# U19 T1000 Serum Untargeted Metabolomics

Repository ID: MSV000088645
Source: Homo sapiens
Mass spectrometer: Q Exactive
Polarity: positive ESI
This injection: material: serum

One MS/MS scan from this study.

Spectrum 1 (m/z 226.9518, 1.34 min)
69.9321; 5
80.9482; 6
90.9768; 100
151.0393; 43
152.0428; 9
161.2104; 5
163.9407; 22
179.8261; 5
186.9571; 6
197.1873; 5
Likely salt cluster ion: C3HO4F3Na3+. Estimated probability 0.95.
